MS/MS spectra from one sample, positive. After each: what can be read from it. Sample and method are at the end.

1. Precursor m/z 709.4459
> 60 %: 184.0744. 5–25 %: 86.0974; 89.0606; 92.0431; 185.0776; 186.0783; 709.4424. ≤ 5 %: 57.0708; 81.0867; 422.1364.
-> By mass alone: 89.0606 C4H9O2+, 86.0974 C5H12N+. Commonly read as 89.0606 (polyethylene glycol unit), though other structures fit. No confident formula. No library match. Eluted at 729 s.

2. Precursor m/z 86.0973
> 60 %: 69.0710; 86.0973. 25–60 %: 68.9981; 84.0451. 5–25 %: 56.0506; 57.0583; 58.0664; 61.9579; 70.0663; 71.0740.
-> Losses from the precursor: NH3 to 69.0710, C2H4 to 58.0664. By mass alone: 70.0663 C4H8N+, 69.0710 C5H9+, 58.0664 C3H8N+, 56.0506 C3H6N+. No confident formula. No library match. Eluted at 718 s.

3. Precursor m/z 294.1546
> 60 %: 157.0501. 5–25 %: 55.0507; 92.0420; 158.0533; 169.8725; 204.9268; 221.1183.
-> [M+NH4]+ of C12H20O7; best candidate, uncertain: Triethyl citrate, CCOC(=O)CC(O)(CC(=O)OCC)C(=O)OCC. This ion alone may not settle the call. Eluted at 690 s.
Peaks: m/z 157.0501 C7H9O4+ (C5H15NO3 lost)

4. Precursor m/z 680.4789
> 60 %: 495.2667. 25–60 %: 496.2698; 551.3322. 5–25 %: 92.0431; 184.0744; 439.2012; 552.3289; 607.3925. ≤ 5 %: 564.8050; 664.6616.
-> Tentatively Tris(2,4-di-tert-butylphenyl)phosphate, CC(C)(C)c1ccc(OP(=O)(Oc2ccc(C(C)(C)C)cc2C(C)(C)C)Oc2ccc(C(C)(C)C)cc2C(C)(C)C)c(C(C)(C)C)c1 or a related isomer (C42H63O4P, [M+NH4]+). Eluted at 758 s.
Structure candidates for C42H63O4P [M+NH4]+, most likely first: 0.44 Tris(2,4-di-tert-butylphenyl)phosphate, CC(C)(C)c1ccc(OP(=O)(Oc2ccc(C(C)(C)C)cc2C(C)(C)C)Oc2ccc(C(C)(C)C)cc2C(C)(C)C)c(C(C)(C)C)c1; 0.05 tris(3,5-ditert-butylphenyl) phosphate, CC(C)(C)c1cc(OP(=O)(Oc2cc(C(C)(C)C)cc(C(C)(C)C)c2)Oc2cc(C(C)(C)C)cc(C(C)(C)C)c2)cc(C(C)(C)C)c1; 0.51 other
Peaks: m/z 184.0744 C5H15NO4P+; m/z 495.2667 C30H40O4P+ (C12H27N lost); m/z 551.3322 C34H48O4P+ (C8H19N lost); m/z 552.3289 C33H47NO4P+ (C9H20 lost); m/z 607.3925 C38H56O4P+ (C4H11N lost)

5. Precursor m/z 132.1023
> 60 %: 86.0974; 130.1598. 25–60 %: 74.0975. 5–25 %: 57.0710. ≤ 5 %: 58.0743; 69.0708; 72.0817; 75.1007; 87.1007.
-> Composition C6H14NO2+; not identified further. Eluted at 705 s.
Peaks: m/z 57.0710 C4H9+ (C2H5NO2 lost); m/z 74.0975 C4H12N+ (C2H2O2 lost); m/z 86.0974 C5H12N+ (CH2O2 lost)

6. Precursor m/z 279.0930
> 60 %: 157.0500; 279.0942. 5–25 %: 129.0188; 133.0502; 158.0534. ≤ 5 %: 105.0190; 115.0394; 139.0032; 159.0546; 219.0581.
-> Tentative composition C18H16OP+. Much of the strong signal is not assigned to this ion. Eluted at 709 s.

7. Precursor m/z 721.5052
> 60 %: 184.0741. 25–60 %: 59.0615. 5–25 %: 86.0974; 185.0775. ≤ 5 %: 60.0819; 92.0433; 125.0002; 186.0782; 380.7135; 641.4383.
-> By mass alone: 86.0974 C5H12N+, 59.0615 C2H7N2+. No confident formula. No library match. Eluted at 748 s.

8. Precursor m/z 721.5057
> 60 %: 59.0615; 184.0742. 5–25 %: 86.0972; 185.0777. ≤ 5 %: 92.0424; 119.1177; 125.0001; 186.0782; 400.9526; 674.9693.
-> By mass alone: 86.0972 C5H12N+, 59.0615 C2H7N2+. No confident formula. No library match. Eluted at 703 s.

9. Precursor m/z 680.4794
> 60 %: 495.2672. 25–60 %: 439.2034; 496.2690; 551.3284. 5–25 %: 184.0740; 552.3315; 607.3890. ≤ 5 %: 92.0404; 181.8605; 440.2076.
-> Tentatively Tris(2,4-di-tert-butylphenyl)phosphate, CC(C)(C)c1ccc(OP(=O)(Oc2ccc(C(C)(C)C)cc2C(C)(C)C)Oc2ccc(C(C)(C)C)cc2C(C)(C)C)c(C(C)(C)C)c1 or a related isomer (C42H63O4P, [M+NH4]+). Eluted at 735 s.
Structure candidates for C42H63O4P [M+NH4]+, most likely first: 0.44 Tris(2,4-di-tert-butylphenyl)phosphate, CC(C)(C)c1ccc(OP(=O)(Oc2ccc(C(C)(C)C)cc2C(C)(C)C)Oc2ccc(C(C)(C)C)cc2C(C)(C)C)c(C(C)(C)C)c1; 0.05 tris(3,5-ditert-butylphenyl) phosphate, CC(C)(C)c1cc(OP(=O)(Oc2cc(C(C)(C)C)cc(C(C)(C)C)c2)Oc2cc(C(C)(C)C)cc(C(C)(C)C)c2)cc(C(C)(C)C)c1; 0.51 other
Peaks: m/z 184.0740 C5H15NO4P+; m/z 439.2034 C26H32O4P+; m/z 495.2672 C30H40O4P+ (C12H27N lost); m/z 551.3284 C34H48O4P+ (C8H19N lost)

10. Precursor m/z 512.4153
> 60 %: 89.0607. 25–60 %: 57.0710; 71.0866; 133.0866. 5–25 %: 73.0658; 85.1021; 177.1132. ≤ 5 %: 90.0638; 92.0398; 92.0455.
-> Tentatively Dodecylheptaglycol, CCCCCCCCCCCCOCCOCCOCCOCCOCCOCCOCCO or a related isomer (C26H54O8, [M+NH4]+). Eluted at 741 s.
Structure candidates for C26H54O8 [M+NH4]+, most likely first: 0.52 Dodecylheptaglycol, CCCCCCCCCCCCOCCOCCOCCOCCOCCOCCOCCO; 0.48 other
Peaks: m/z 57.0710 C4H9+; m/z 71.0866 C5H11+; m/z 73.0658 C4H9O+; m/z 85.1021 C6H13+; m/z 89.0607 C4H9O2+; m/z 133.0866 C6H13O3+; m/z 177.1132 C8H17O4+

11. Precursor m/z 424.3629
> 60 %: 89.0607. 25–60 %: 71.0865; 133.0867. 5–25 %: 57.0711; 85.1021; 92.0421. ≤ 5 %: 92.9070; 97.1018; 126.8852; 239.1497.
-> Tentatively Laureth-5, CCCCCCCCCCCCOCCOCCOCCOCCOCCO or a related isomer (C22H46O6, [M+NH4]+). Likely class: Organooxygen compounds. Eluted at 748 s.
Structure candidates for C22H46O6 [M+NH4]+, most likely first: 0.68 Laureth-5, CCCCCCCCCCCCOCCOCCOCCOCCOCCO; 0.07 CCCCCC(C)CCCCCOCCOCCOCCOCCOCCO; 0.06 CCCCCCCCC(C)CCOCCOCCOCCOCCOCCO; 0.03 CCCCCCC(C)CCCCOCCOCCOCCOCCOCCO; 0.16 other
Peaks: m/z 57.0711 C4H9+; m/z 71.0865 C5H11+; m/z 85.1021 C6H13+

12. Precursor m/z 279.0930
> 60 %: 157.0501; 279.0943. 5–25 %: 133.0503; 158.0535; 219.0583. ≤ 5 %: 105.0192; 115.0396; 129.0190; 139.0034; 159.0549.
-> Tentative composition C18H16OP+. Much of the strong signal is not assigned to this ion. Eluted at 733 s.

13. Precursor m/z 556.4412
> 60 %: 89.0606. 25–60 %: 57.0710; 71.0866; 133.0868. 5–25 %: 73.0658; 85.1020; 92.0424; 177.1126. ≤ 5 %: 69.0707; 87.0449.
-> [M+NH4]+ of C28H58O9; probably Octaethylene glycol monododecyl ether, CCCCCCCCCCCCOCCOCCOCCOCCOCCOCCOCCOCCO or a near isomer. Eluted at 737 s.
Structure candidates for C28H58O9 [M+NH4]+, most likely first: 0.74 Octaethylene glycol monododecyl ether, CCCCCCCCCCCCOCCOCCOCCOCCOCCOCCOCCOCCO; 0.26 other
Peaks: m/z 57.0710 C4H9+; m/z 71.0866 C5H11+; m/z 73.0658 C4H9O+; m/z 85.1020 C6H13+; m/z 89.0606 C4H9O2+; m/z 133.0868 C6H13O3+; m/z 177.1126 C8H17O4+

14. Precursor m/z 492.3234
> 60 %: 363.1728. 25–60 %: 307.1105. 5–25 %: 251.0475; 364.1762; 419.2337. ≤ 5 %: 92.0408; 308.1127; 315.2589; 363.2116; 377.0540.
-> [M+NH4]+ of C28H43O4P; best candidate, uncertain: bis(2,4-ditert-butylphenyl) hydrogen phosphate, CC(C)(C)c1ccc(OP(=O)(O)Oc2ccc(C(C)(C)C)cc2C(C)(C)C)c(C(C)(C)C)c1. Eluted at 714 s.
Structure candidates for C28H43O4P [M+NH4]+, most likely first: 0.62 bis(2,4-ditert-butylphenyl) hydrogen phosphate, CC(C)(C)c1ccc(OP(=O)(O)Oc2ccc(C(C)(C)C)cc2C(C)(C)C)c(C(C)(C)C)c1; 0.04 bis(2,6-ditert-butylphenyl) hydrogen phosphate, CC(C)(C)c1cccc(C(C)(C)C)c1OP(=O)(O)Oc1c(C(C)(C)C)cccc1C(C)(C)C; 0.03 bis(3,5-ditert-butylphenyl) hydrogen phosphate, CC(C)(C)c1cc(OP(=O)(O)Oc2cc(C(C)(C)C)cc(C(C)(C)C)c2)cc(C(C)(C)C)c1; 0.31 other
Peaks: m/z 251.0475 C12H12O4P+; m/z 307.1105 C16H20O4P+ (C12H27N lost); m/z 363.1728 C20H28O4P+ (C8H19N lost)

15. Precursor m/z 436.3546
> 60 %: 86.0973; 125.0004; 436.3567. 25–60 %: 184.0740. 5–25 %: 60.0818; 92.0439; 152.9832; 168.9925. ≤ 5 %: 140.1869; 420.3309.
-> Tentatively 2-[hydroxy(octadecoxy)phosphoryl]oxyethyl-trimethylazanium, CCCCCCCCCCCCCCCCCCOP(=O)([O-])OCC[N+](C)(C)C or a related isomer (C23H50NO4P, [M+H]+). Eluted at 723 s.
Structure candidates for C23H50NO4P [M+H]+, most likely first: 0.68 2-[hydroxy(octadecoxy)phosphoryl]oxyethyl-trimethylazanium, CCCCCCCCCCCCCCCCCCOP(=O)([O-])OCC[N+](C)(C)C; 0.32 other
Peaks: m/z 60.0818 C3H10N+; m/z 86.0973 C5H12N+; m/z 125.0004 C2H6O4P+; m/z 184.0740 C5H15NO4P+; m/z 436.3567 C23H51NO4P+ (precursor)

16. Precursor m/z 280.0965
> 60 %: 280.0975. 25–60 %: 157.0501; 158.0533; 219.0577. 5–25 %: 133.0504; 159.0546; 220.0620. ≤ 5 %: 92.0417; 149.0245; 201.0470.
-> Tentative composition C18H16OP+. The selected precursor is its M+1 isotope peak. Eluted at 757 s.

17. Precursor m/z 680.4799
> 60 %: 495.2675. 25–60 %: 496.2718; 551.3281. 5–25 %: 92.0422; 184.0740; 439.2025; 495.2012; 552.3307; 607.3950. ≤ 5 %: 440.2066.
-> Composition C42H67NO4P+; not identified further. This ion alone may not settle the call. Eluted at 690 s.

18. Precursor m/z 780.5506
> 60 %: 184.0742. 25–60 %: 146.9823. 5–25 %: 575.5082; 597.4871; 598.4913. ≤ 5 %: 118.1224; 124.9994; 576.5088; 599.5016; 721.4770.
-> Tentative composition C42H80NNaO8P+. Eluted at 731 s.
Peaks: m/z 146.9823 C2H5NaO4P+; m/z 575.5082 C37H67O4+

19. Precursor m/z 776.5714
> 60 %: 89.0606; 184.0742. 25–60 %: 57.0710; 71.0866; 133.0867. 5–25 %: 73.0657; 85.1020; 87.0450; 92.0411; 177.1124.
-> By mass alone: 89.0606 C4H9O2+, 87.0450 C4H7O2+, 85.1020 C6H13+, 73.0657 C4H9O+, 71.0866 C5H11+, 57.0710 C4H9+. Commonly read as 89.0606 (polyethylene glycol unit), though other structures fit. No confident formula. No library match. Eluted at 720 s.

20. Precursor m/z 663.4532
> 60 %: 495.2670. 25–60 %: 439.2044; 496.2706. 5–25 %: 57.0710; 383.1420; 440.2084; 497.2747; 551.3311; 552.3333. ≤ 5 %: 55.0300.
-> Likely Tris(2,4-di-tert-butylphenyl)phosphate, CC(C)(C)c1ccc(OP(=O)(Oc2ccc(C(C)(C)C)cc2C(C)(C)C)Oc2ccc(C(C)(C)C)cc2C(C)(C)C)c(C(C)(C)C)c1 (C42H63O4P, [M+H]+). Eluted at 760 s.
Structure candidates for C42H63O4P [M+H]+, most likely first: 0.82 Tris(2,4-di-tert-butylphenyl)phosphate, CC(C)(C)c1ccc(OP(=O)(Oc2ccc(C(C)(C)C)cc2C(C)(C)C)Oc2ccc(C(C)(C)C)cc2C(C)(C)C)c(C(C)(C)C)c1; 0.18 other
Peaks: m/z 57.0710 C4H9+ (piece *C(C)(C)C); m/z 383.1420 C22H24O4P+; m/z 439.2044 C26H32O4P+; m/z 495.2670 C30H40O4P+ (C12H24 lost); m/z 551.3311 C34H48O4P+ (C8H16 lost)

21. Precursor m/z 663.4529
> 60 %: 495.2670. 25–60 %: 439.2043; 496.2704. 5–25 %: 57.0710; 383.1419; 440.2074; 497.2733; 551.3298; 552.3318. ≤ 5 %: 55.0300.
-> Likely Tris(2,4-di-tert-butylphenyl)phosphate, CC(C)(C)c1ccc(OP(=O)(Oc2ccc(C(C)(C)C)cc2C(C)(C)C)Oc2ccc(C(C)(C)C)cc2C(C)(C)C)c(C(C)(C)C)c1 (C42H63O4P, [M+H]+). Eluted at 715 s.
Structure candidates for C42H63O4P [M+H]+, most likely first: 0.83 Tris(2,4-di-tert-butylphenyl)phosphate, CC(C)(C)c1ccc(OP(=O)(Oc2ccc(C(C)(C)C)cc2C(C)(C)C)Oc2ccc(C(C)(C)C)cc2C(C)(C)C)c(C(C)(C)C)c1; 0.17 other
Peaks: m/z 57.0710 C4H9+ (piece *C(C)(C)C); m/z 383.1419 C22H24O4P+; m/z 439.2043 C26H32O4P+; m/z 495.2670 C30H40O4P+ (C12H24 lost); m/z 551.3298 C34H48O4P+ (C8H16 lost)

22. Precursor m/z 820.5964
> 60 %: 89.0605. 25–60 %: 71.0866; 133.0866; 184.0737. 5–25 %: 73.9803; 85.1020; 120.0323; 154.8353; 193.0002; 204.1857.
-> By mass alone: 89.0605 C4H9O2+, 85.1020 C6H13+, 71.0866 C5H11+. Commonly read as 89.0605 (polyethylene glycol unit), though other structures fit. No confident formula. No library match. Eluted at 716 s.

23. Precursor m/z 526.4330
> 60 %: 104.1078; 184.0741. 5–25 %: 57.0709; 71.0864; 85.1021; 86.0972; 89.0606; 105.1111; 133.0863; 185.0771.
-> By mass alone: 104.1078 C5H14NO+, 89.0606 C4H9O2+, 86.0972 C5H12N+, 85.1021 C6H13+, 71.0864 C5H11+, 57.0709 C4H9+. Commonly read as 104.1078 (choline), 89.0606 (polyethylene glycol unit), though other structures fit. No confident formula. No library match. Eluted at 733 s.

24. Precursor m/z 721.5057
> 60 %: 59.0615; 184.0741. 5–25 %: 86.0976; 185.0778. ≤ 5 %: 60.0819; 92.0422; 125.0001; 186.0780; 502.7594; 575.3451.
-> By mass alone: 86.0976 C5H12N+, 59.0615 C2H7N2+. No confident formula. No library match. Eluted at 725 s.

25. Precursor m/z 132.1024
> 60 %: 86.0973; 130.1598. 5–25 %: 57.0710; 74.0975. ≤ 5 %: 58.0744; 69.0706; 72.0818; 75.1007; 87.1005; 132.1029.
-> Composition C6H14NO2+; not identified further. Eluted at 739 s.
Peaks: m/z 57.0710 C4H9+ (C2H5NO2 lost); m/z 74.0975 C4H12N+ (C2H2O2 lost); m/z 86.0973 C5H12N+ (CH2O2 lost); m/z 132.1029 C6H14NO2+ (precursor)

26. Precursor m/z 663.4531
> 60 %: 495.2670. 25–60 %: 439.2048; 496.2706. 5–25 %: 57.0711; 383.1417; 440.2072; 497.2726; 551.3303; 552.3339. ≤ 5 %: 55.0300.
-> Likely Tris(2,4-di-tert-butylphenyl)phosphate, CC(C)(C)c1ccc(OP(=O)(Oc2ccc(C(C)(C)C)cc2C(C)(C)C)Oc2ccc(C(C)(C)C)cc2C(C)(C)C)c(C(C)(C)C)c1 (C42H63O4P, [M+H]+). Likely class: Organic phosphoric acids and derivatives. Eluted at 738 s.
Structure candidates for C42H63O4P [M+H]+, most likely first: 0.82 Tris(2,4-di-tert-butylphenyl)phosphate, CC(C)(C)c1ccc(OP(=O)(Oc2ccc(C(C)(C)C)cc2C(C)(C)C)Oc2ccc(C(C)(C)C)cc2C(C)(C)C)c(C(C)(C)C)c1; 0.18 other
Peaks: m/z 57.0711 C4H9+ (piece *C(C)(C)C); m/z 383.1417 C22H24O4P+; m/z 439.2048 C26H32O4P+; m/z 495.2670 C30H40O4P+ (C12H24 lost); m/z 551.3303 C34H48O4P+ (C8H16 lost)

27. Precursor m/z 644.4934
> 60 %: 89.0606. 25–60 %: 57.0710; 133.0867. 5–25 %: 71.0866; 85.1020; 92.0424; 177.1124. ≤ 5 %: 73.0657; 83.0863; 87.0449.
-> Tentatively CCCCCCCCCCCCOCCOCCOCCOCCOCCOCCOCCOCCOCCOCCO or a related isomer (C32H66O11, [M+NH4]+). Eluted at 730 s.
Structure candidates for C32H66O11 [M+NH4]+, most likely first: 0.53 CCCCCCCCCCCCOCCOCCOCCOCCOCCOCCOCCOCCOCCOCCO; 0.47 other
Peaks: m/z 57.0710 C4H9+; m/z 71.0866 C5H11+; m/z 85.1020 C6H13+; m/z 87.0449 C4H7O2+; m/z 89.0606 C4H9O2+; m/z 133.0867 C6H13O3+; m/z 177.1124 C8H17O4+

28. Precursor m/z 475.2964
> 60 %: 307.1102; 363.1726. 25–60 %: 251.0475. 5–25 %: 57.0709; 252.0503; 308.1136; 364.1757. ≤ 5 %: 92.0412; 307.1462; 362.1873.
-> Likely formula C28H43O4P ([M+H]+, ion C28H44O4P+). Eluted at 714 s.
Structure candidates for C28H43O4P [M+H]+, most likely first: 0.30 bis(2,4-ditert-butylphenyl) hydrogen phosphate, CC(C)(C)c1ccc(OP(=O)(O)Oc2ccc(C(C)(C)C)cc2C(C)(C)C)c(C(C)(C)C)c1; 0.07 bis(2,6-ditert-butylphenyl) hydrogen phosphate, CC(C)(C)c1cccc(C(C)(C)C)c1OP(=O)(O)Oc1c(C(C)(C)C)cccc1C(C)(C)C; 0.04 CC(C)(C)CC(C)(C)c1ccc(OP(=O)(O)Oc2ccc(C(C)(C)CC(C)(C)C)cc2)cc1; 0.03 bis(3,5-ditert-butylphenyl) hydrogen phosphate, CC(C)(C)c1cc(OP(=O)(O)Oc2cc(C(C)(C)C)cc(C(C)(C)C)c2)cc(C(C)(C)C)c1; 0.56 other
Peaks: m/z 57.0709 C4H9+; m/z 251.0475 C12H12O4P+; m/z 307.1102 C16H20O4P+ (C12H24 lost); m/z 363.1726 C20H28O4P+ (C8H16 lost)

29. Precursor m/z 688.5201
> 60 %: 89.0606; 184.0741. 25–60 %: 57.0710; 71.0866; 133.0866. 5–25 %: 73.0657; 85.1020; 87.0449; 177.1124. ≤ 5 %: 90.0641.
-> By mass alone: 89.0606 C4H9O2+, 87.0449 C4H7O2+, 85.1020 C6H13+, 73.0657 C4H9O+, 71.0866 C5H11+, 57.0710 C4H9+. Commonly read as 89.0606 (polyethylene glycol unit), though other structures fit. No confident formula. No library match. Eluted at 727 s.

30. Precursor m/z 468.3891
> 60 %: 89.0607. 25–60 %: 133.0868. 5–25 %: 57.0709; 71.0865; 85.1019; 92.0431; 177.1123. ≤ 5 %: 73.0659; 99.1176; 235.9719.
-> Tentatively Hexaethylene glycol monododecyl ether, CCCCCCCCCCCCOCCOCCOCCOCCOCCOCCO or a related isomer (C24H50O7, [M+NH4]+). Eluted at 744 s.
Structure candidates for C24H50O7 [M+NH4]+, most likely first: 0.54 Hexaethylene glycol monododecyl ether, CCCCCCCCCCCCOCCOCCOCCOCCOCCOCCO; 0.46 other
Peaks: m/z 57.0709 C4H9+; m/z 71.0865 C5H11+; m/z 85.1019 C6H13+

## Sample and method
Species: Homo sapiens
Mass spectrometer: Q Exactive
Material: cultured cells
Study: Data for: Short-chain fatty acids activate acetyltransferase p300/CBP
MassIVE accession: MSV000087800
